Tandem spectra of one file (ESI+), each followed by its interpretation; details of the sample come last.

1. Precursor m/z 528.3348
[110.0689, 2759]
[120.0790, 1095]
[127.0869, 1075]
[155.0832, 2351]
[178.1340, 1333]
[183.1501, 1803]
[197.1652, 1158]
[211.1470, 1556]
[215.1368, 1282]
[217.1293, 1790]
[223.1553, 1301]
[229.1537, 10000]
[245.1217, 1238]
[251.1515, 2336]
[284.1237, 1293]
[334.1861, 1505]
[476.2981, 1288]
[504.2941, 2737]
Small ions: 127.0869 C6H11N2O+. Formula: undetermined. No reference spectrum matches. It comes off at 5.2 min.

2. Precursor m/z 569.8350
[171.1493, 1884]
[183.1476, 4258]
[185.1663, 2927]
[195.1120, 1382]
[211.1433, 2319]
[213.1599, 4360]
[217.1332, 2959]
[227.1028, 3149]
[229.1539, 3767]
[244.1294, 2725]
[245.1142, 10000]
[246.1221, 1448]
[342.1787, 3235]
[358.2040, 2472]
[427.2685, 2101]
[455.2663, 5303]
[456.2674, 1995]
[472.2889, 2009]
Formula: undetermined. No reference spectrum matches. It comes off at 5.2 min.

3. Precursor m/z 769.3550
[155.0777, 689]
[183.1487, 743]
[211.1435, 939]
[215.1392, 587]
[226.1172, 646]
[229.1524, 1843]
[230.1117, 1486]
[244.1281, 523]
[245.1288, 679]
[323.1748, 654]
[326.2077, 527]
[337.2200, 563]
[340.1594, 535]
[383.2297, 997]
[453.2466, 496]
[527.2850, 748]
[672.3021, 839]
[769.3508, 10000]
C39H50N6NaO9+; most likely C39H50N6O9 as [M+Na]+. No structure assigned. This ion alone may not settle the call. Confidence 0.83. It comes off at 5.3 min.
Peaks: m/z 183.1487 C10H19N2O+ | m/z 769.3508 C39H50N6NaO9+ precursor

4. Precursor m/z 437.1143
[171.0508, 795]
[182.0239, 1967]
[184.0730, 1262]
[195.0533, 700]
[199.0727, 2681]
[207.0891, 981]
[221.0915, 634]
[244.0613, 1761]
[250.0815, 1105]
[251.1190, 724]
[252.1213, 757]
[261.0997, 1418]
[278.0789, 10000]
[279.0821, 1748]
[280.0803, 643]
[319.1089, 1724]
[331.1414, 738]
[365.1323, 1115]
[M+Na]+ of C21H22N2O5S; best candidate, uncertain: nafcillin, CCOc1ccc2ccccc2c1C(O)=NC1C(=O)N2C1SC(C)(C)C2C(=O)O. Confidence 0.70. It comes off at 6.1 min.
Ranked candidates for C21H22N2O5S [M+Na]+: 0.70 nafcillin, CCOc1ccc2ccccc2c1C(O)=NC1C(=O)N2C1SC(C)(C)C2C(=O)O | 0.07 CCOc1ccc2ccccc2c1NC(=O)C1C(=O)N2C1SC(C)(C)C2C(=O)O | 0.23 something else
Peaks: m/z 171.0508 C8H8N2NaO+ | m/z 184.0730 C10H11NNaO+ | m/z 250.0815 C14H13NNaO2+

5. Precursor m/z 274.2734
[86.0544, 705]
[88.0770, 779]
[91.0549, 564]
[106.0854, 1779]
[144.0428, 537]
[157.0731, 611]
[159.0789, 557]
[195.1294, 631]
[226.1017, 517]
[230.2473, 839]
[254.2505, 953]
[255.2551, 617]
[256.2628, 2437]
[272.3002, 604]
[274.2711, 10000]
Composition C16H36NO2+; not identified further. It comes off at 6.1 min.

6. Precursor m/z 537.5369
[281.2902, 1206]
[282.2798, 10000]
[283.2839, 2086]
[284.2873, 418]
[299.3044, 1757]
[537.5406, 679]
[M+H]+ of C34H68N2O2; a weak lead is N-[2-(hexadecanoylamino)ethyl]hexadecanamide, CCCCCCCCCCCCCCCC(=O)NCCNC(=O)CCCCCCCCCCCCCCC or something close to it. Confidence 0.67. It comes off at 6.3 min.
Ranked candidates for C34H68N2O2 [M+H]+: 0.67 N-[2-(hexadecanoylamino)ethyl]hexadecanamide, CCCCCCCCCCCCCCCC(=O)NCCNC(=O)CCCCCCCCCCCCCCC | 0.33 something else
Peaks: m/z 282.2798 C18H36NO+ | m/z 299.3044 C18H39N2O+

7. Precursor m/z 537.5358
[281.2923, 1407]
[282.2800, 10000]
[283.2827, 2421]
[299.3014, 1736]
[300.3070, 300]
[M+H]+ of C34H68N2O2; a weak lead is N-[2-(hexadecanoylamino)ethyl]hexadecanamide, CCCCCCCCCCCCCCCC(=O)NCCNC(=O)CCCCCCCCCCCCCCC or something close to it. A better scan would help confirm this. Confidence 0.59. It comes off at 6.3 min.
Ranked candidates for C34H68N2O2 [M+H]+: 0.59 N-[2-(hexadecanoylamino)ethyl]hexadecanamide, CCCCCCCCCCCCCCCC(=O)NCCNC(=O)CCCCCCCCCCCCCCC | 0.41 something else
Peaks: m/z 281.2923 C18H37N2+ | m/z 282.2800 C18H36NO+

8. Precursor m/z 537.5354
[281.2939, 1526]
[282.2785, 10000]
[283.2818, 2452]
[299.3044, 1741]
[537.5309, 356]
[M+H]+ of C34H68N2O2; a weak lead is N-[2-(hexadecanoylamino)ethyl]hexadecanamide, CCCCCCCCCCCCCCCC(=O)NCCNC(=O)CCCCCCCCCCCCCCC or something close to it. Class: Fatty Acyls. Confidence 0.68. It comes off at 6.4 min.
Ranked candidates for C34H68N2O2 [M+H]+: 0.68 N-[2-(hexadecanoylamino)ethyl]hexadecanamide, CCCCCCCCCCCCCCCC(=O)NCCNC(=O)CCCCCCCCCCCCCCC | 0.32 something else
Peaks: m/z 281.2939 C18H37N2+ | m/z 282.2785 C18H36NO+ | m/z 299.3044 C18H39N2O+ | m/z 537.5309 C34H69N2O2+ precursor

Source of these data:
Source: Staphylococcus aureus
MS platform: impact
Study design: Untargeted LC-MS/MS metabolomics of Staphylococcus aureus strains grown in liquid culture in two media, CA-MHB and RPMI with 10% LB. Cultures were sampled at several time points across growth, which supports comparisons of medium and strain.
Sample metadata: time: 0.5 h; strain: LAC; method: positive polarity, MS2; medium: CA-MHB
Dataset: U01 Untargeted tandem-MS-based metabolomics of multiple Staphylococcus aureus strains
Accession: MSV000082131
